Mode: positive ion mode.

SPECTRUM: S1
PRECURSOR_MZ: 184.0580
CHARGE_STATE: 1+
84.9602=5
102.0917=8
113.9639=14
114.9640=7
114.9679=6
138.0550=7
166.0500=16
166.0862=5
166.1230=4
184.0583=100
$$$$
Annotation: Ion formula C6H11NNaO4+; adduct and structure open. Another ion of the same compound would help confirm this. RT = 250 s

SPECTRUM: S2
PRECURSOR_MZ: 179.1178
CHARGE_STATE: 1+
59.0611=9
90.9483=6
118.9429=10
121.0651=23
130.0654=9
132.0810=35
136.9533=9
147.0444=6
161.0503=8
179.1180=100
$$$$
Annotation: Formula candidates: C10H15N2O+ (52% of fragment height). Assuming C10H15N2O+: fragment formulas: 132.0810 C9H10N+, 130.0654 C9H8N+, 121.0651 C8H9O+, 59.0611 C2H7N2+. RT = 251 s

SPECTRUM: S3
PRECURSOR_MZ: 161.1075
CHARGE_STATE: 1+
86.0607=4
113.9639=3
114.9678=4
119.9879=5
130.0654=45 [C9H8N+ (loss of CH5N)]
133.0651=3
137.9984=7
138.0344=13
144.0809=7 [C10H10N+ (loss of NH3)]
161.1075=100 [C10H13N2+ (precursor)]
$$$$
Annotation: Likely formula C10H12N2 ([M+H]+, ion C10H13N2+). Confidence 0.79. RT = 249 s.
Candidates for C10H12N2 [M+H]+, with the chance of each: CNCc1c[nH]c2ccccc12 (0.45); other (0.55)

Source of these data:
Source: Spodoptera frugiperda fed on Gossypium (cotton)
Acquired on: Q Exactive
Preparation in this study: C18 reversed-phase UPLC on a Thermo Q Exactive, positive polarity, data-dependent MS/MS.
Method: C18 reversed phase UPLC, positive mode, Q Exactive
Material: larval faeces
Project: Massive Cotton pos gutcontent faeces
Repository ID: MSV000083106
